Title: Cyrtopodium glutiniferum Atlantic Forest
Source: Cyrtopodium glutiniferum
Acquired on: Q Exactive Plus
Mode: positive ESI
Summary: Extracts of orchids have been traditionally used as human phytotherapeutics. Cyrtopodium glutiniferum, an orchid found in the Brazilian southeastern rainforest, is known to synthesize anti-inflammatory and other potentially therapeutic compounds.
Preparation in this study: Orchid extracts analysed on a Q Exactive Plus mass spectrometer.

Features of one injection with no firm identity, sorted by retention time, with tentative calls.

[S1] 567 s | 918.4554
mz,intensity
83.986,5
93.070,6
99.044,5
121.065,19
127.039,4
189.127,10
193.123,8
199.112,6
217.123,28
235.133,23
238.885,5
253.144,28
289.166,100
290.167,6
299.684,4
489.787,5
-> Ion C40H72NO22+, likely [2M+NH4]+ of C20H34O11; structure open. Another ion of the same compound would help confirm this.
Assigned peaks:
  289.166: C14H25O6+
  235.133: C14H19O3+
  217.123: C14H17O2+
  199.112: C14H15O+
  193.123: C12H17O2+
  127.039: C6H7O3+
  121.065: C8H9O+
  99.044: C5H7O2+
  93.070: C7H9+

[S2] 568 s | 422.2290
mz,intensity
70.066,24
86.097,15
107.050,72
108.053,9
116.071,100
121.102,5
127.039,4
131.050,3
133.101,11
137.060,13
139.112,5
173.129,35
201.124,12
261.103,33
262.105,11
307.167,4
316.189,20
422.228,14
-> By mass alone: 116.071 C5H10NO2+, 107.050 C7H7O+, 86.097 C5H12N+, 70.066 C4H8N+. Possible markers: 70.066 (proline immonium). No formula scored well. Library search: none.

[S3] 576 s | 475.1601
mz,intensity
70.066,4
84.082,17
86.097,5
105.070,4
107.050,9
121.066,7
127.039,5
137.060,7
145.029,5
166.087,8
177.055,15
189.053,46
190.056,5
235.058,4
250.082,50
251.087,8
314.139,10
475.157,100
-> By mass alone: 127.039 C6H7O3+, 121.066 C8H9O+, 107.050 C7H7O+, 105.070 C8H9+, 86.097 C5H12N+, 84.082 C5H10N+, 70.066 C4H8N+. Possible markers: 84.082 (lysine or pipecolate immonium). No formula scored well. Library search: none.

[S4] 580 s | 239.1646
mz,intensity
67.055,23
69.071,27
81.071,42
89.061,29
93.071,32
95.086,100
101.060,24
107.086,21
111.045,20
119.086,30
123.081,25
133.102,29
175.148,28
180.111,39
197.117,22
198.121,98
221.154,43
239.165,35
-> Ion C14H23O3+, likely [M+H]+ of C14H22O3; structure open.
Assigned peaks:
  239.165: precursor
  221.154: C14H21O2+ (loss of H2O)
  197.117: C11H17O3+ (loss of C3H6)
  175.148: C13H19+ (loss of CH2O2 + H2O)
  133.102: C10H13+ (loss of C4H10O3)
  123.081: C8H11O+ (loss of C6H12O2)
  119.086: C9H11+ (loss of C5H12O3)
  111.045: C6H7O2+ (loss of C8H16O)
  107.086: C8H11+ (loss of C6H12O3)
  101.060: C5H9O2+ (loss of C9H14O)
  95.086: C7H11+ (loss of C7H12O3)
  93.071: C7H9+ (loss of C7H14O3)
  81.071: C6H9+ (loss of C8H14O3)
  69.071: C5H9+ (loss of C9H14O3)
  67.055: C5H7+ (loss of C9H16O3)

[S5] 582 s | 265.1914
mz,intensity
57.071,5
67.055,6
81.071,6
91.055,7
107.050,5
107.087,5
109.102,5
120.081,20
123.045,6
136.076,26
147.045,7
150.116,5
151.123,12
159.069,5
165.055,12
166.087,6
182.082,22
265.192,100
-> By mass alone: 166.087 C9H12NO2+, 151.123 C9H15N2+, 136.076 C8H10NO+, 123.045 C7H7O2+, 120.081 C8H10N+, 109.102 C8H13+, 107.087 C8H11+, 107.050 C7H7O+, 91.055 C7H7+, 81.071 C6H9+, 67.055 C5H7+. Possible markers: 136.076 (tyrosine immonium), 120.081 (phenylalanine immonium), 91.055 (benzyl or tropylium). No formula scored well. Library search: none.

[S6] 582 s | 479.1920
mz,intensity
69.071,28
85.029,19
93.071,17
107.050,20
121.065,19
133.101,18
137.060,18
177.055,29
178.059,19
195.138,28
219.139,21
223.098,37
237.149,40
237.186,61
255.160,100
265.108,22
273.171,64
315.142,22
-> Ion formula probably C24H31O10+.
Assigned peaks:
  273.171: C14H25O5+
  265.108: C14H17O5+
  255.160: C14H23O4+
  237.186: C15H25O2+
  237.149: C14H21O3+
  223.098: C12H15O4+
  219.139: C14H19O2+
  177.055: C10H9O3+
  137.060: C8H9O2+
  133.101: C10H13+
  121.065: C8H9O+
  107.050: C7H7O+
  93.071: C7H9+
  85.029: C4H5O2+
  69.071: C5H9+

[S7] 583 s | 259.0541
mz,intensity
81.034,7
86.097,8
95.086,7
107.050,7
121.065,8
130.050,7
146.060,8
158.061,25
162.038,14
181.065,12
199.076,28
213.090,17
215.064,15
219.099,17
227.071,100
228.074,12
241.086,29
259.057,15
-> Precursor loses CO2 to 215.064. By mass alone: 158.061 C10H8NO+, 130.050 C5H8NO3+, 121.065 C8H9O+, 107.050 C7H7O+, 81.034 C5H5O+. No formula scored well. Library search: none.

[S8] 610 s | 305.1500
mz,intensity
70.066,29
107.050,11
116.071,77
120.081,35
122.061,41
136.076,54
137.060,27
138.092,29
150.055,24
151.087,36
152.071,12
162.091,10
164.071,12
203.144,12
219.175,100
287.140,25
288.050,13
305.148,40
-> Ion formula probably C16H21N2O4+.
Assigned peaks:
  305.148: precursor
  287.140: C16H19N2O3+ (loss of H2O)
  203.144: C14H19O+ (loss of C2H2N2O3)
  164.071: C9H10NO2+ (loss of C7H11NO2)
  162.091: C10H12NO+ (loss of C6H9NO3)
  152.071: C8H10NO2+ (loss of C8H11NO2)
  151.087: C8H11N2O+ (loss of C8H10O3)
  150.055: C8H8NO2+ (loss of C8H13NO2)
  138.092: C8H12NO+ (loss of C8H9NO3)
  137.060: C8H9O2+ (loss of C8H12N2O2)
  136.076: C8H10NO+ (loss of C8H11NO3)
  122.061: C7H8NO+ (loss of C9H13NO3)
  120.081: C8H10N+ (loss of C8H11NO4)
  116.071: C5H10NO2+ (loss of C11H11NO2)
  107.050: C7H7O+ (loss of C9H14N2O3)
  70.066: C4H8N+

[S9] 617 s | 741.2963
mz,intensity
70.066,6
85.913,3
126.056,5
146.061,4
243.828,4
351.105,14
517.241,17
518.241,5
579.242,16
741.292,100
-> By mass alone: 146.061 C9H8NO+, 126.056 C6H8NO2+, 70.066 C4H8N+. Possible markers: 70.066 (proline immonium). No formula scored well. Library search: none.

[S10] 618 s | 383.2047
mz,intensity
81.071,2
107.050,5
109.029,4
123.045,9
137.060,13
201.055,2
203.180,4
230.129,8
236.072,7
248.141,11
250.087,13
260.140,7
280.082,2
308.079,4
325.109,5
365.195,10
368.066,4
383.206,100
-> Precursor loses H2O to 365.195. By mass alone: 123.045 C7H7O2+, 109.029 C6H5O2+, 107.050 C7H7O+, 81.071 C6H9+. No formula scored well. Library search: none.

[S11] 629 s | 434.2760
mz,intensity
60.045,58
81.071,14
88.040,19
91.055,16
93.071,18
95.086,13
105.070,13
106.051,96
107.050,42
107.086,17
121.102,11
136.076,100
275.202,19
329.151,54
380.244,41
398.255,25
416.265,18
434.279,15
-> Ion C21H40NO8+, likely [M+H]+ of C21H39NO8; structure open.
Assigned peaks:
  434.279: precursor
  416.265: C21H38NO7+ (loss of H2O)
  398.255: C21H36NO6+ (loss of 2 H2O)
  380.244: C21H34NO5+ (loss of 3 H2O)
  275.202: C18H27O2+ (loss of C3H13NO6)
  136.076: C8H10NO+
  121.102: C9H13+
  107.086: C8H11+
  107.050: C7H7O+
  106.051: C3H8NO3+
  105.070: C8H9+
  95.086: C7H11+
  93.071: C7H9+
  91.055: C7H7+
  88.040: C3H6NO2+
  81.071: C6H9+
  60.045: C2H6NO+

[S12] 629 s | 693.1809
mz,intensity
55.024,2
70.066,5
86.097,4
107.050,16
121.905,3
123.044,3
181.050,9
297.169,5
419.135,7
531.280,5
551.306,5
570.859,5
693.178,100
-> By mass alone: 107.050 C7H7O+, 86.097 C5H12N+, 70.066 C4H8N+. Possible markers: 86.097 (leucine or isoleucine immonium), 70.066 (proline immonium). No formula scored well. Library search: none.

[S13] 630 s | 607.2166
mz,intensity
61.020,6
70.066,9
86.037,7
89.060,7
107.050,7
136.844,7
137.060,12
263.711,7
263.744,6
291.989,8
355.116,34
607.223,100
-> By mass alone: 107.050 C7H7O+, 89.060 C4H9O2+. Possible markers: 89.060 (polyethylene glycol unit). No formula scored well. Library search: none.

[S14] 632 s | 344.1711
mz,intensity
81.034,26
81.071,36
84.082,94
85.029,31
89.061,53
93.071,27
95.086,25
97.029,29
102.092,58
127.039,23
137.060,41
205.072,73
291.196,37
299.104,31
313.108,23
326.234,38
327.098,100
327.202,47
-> Composition C16H26NO7+; not identified further.
Assigned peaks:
  205.072: C8H13O6+ (loss of C8H13NO)
  137.060: C8H9O2+
  127.039: C6H7O3+
  97.029: C5H5O2+
  95.086: C7H11+
  93.071: C7H9+
  89.061: C4H9O2+
  85.029: C4H5O2+
  81.071: C6H9+
  81.034: C5H5O+

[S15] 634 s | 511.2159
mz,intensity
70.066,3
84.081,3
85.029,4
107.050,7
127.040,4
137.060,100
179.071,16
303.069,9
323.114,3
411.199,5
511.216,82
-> By mass alone: 107.050 C7H7O+. No formula scored well. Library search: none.

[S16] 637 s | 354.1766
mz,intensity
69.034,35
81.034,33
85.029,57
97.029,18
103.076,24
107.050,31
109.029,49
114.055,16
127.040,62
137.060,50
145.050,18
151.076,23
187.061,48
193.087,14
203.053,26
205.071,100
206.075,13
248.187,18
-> Ion formula probably C14H28NO9+.
Assigned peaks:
  248.187: C12H26NO4+ (loss of C2H2O5)
  205.071: C8H13O6+ (loss of C6H15NO3)
  193.087: C11H13O3+ (loss of C3H15NO6)
  187.061: C8H11O5+ (loss of C6H17NO4)
  151.076: C9H11O2+
  145.050: C6H9O4+
  137.060: C8H9O2+
  127.040: C6H7O3+
  109.029: C6H5O2+
  107.050: C7H7O+
  103.076: C5H11O2+
  97.029: C5H5O2+
  85.029: C4H5O2+
  81.034: C5H5O+
  69.034: C4H5O+

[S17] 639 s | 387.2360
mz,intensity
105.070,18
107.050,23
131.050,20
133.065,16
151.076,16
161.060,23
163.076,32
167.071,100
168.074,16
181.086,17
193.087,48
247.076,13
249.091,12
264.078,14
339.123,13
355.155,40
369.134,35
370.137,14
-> Ion C18H36NaO7+, likely [M+Na]+ of C18H36O7; structure open. Another ion of the same compound would help confirm this.
Assigned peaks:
  193.087: C11H13O3+ (loss of C7H23NaO4)
  181.086: C10H13O3+
  167.071: C9H11O3+
  163.076: C10H11O2+
  161.060: C10H9O2+
  151.076: C9H11O2+
  133.065: C9H9O+
  131.050: C9H7O+
  107.050: C7H7O+
  105.070: C8H9+

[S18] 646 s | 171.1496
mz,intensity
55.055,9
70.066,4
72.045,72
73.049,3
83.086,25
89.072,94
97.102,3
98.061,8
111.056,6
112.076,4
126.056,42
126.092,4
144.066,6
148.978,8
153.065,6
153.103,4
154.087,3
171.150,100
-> [M+H]+ of C9H18N2O; a weak lead is 3-Cyclohexyl-1,1-dimethylurea, CN(C)C(=O)NC1CCCCC1 or something close to it.
Ranked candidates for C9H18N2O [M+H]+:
  3-Cyclohexyl-1,1-dimethylurea, CN(C)C(=O)NC1CCCCC1 25%
  other 75%
Assigned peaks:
  171.150: precursor
  126.092: C7H12NO+ (loss of C2H7N)
  112.076: C6H10NO+ (loss of C3H9N)
  98.061: C5H8NO+ (loss of C4H11N)
  89.072: C3H9N2O+ (loss of C6H10)
  83.086: C6H11+ (loss of C3H8N2O)
  72.045: C3H6NO+ (loss of C6H13N)
  70.066: C4H8N+ (loss of C5H11NO)
  55.055: C4H7+ (loss of C5H12N2O)

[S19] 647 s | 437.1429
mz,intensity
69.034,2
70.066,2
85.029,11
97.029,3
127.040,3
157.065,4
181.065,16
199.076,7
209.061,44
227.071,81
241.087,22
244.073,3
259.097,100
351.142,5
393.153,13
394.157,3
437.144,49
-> By mass alone: 85.029 C4H5O2+. Formula candidates: C25H25O5S+, score 0.21. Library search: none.

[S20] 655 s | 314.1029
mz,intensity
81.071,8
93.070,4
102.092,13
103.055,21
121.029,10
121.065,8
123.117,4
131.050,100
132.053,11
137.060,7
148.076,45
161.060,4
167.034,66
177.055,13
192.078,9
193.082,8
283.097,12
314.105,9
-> Ion C17H16NO5+, likely [M+H]+ of C17H15NO5; structure open.
Assigned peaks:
  314.105: precursor
  177.055: C10H9O3+ (loss of C7H7NO2)
  167.034: C8H7O4+ (loss of C9H9NO)
  161.060: C10H9O2+ (loss of C7H7NO3)
  148.076: C9H10NO+ (loss of C8H6O4)
  137.060: C8H9O2+ (loss of C9H7NO3)
  131.050: C9H7O+ (loss of C8H9NO4)
  121.065: C8H9O+ (loss of C9H7NO4)
  121.029: C7H5O2+ (loss of C10H11NO3)
  103.055: C8H7+
  81.071: C6H9+

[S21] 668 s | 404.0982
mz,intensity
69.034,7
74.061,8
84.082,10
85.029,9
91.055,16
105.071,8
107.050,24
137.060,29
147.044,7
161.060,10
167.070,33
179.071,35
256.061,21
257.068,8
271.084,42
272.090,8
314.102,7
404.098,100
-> By mass alone: 107.050 C7H7O+, 105.071 C8H9+, 91.055 C7H7+, 85.029 C4H5O2+, 84.082 C5H10N+, 74.061 C3H8NO+, 69.034 C4H5O+. Possible markers: 91.055 (benzyl or tropylium), 84.082 (lysine or pipecolate immonium). No formula scored well. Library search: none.

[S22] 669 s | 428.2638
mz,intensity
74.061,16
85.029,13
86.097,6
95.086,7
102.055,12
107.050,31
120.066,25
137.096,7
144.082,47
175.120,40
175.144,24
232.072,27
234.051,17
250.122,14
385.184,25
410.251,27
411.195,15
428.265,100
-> By mass alone: 144.082 C10H10N+, 137.096 C9H13O+, 120.066 C4H10NO3+, 107.050 C7H7O+, 102.055 C4H8NO2+, 95.086 C7H11+, 86.097 C5H12N+, 85.029 C4H5O2+, 74.061 C3H8NO+. No formula scored well. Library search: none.

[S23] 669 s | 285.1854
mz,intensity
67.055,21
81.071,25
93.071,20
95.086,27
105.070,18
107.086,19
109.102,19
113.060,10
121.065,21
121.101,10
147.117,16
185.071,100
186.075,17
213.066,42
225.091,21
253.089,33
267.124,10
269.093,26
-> Ion formula probably C19H25O2+.

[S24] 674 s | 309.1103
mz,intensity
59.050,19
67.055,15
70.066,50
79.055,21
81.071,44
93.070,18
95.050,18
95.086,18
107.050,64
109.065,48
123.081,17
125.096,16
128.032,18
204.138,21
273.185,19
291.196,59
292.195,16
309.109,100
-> By mass alone: 125.096 C8H13O+, 123.081 C8H11O+, 109.065 C7H9O+, 107.050 C7H7O+, 95.086 C7H11+, 95.050 C6H7O+, 93.070 C7H9+, 81.071 C6H9+, 79.055 C6H7+, 70.066 C4H8N+. Possible markers: 70.066 (proline immonium). No formula scored well. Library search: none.

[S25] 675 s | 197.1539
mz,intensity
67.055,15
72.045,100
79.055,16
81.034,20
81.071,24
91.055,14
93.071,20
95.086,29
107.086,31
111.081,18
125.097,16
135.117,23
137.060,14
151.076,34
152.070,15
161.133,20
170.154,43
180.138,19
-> Composition C12H21O2+; not identified further.
Assigned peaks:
  161.133: C12H17+ (loss of 2 H2O)
  135.117: C10H15+ (loss of C2H6O2)
  125.097: C8H13O+ (loss of C4H8O)
  111.081: C7H11O+ (loss of C5H10O)
  107.086: C8H11+ (loss of C4H10O2)
  95.086: C7H11+ (loss of C5H10O2)
  93.071: C7H9+ (loss of C5H12O2)
  91.055: C7H7+ (loss of C5H14O2)
  81.071: C6H9+ (loss of C6H12O2)
  81.034: C5H5O+ (loss of C7H16O)
  79.055: C6H7+ (loss of C6H14O2)
  67.055: C5H7+ (loss of C7H14O2)
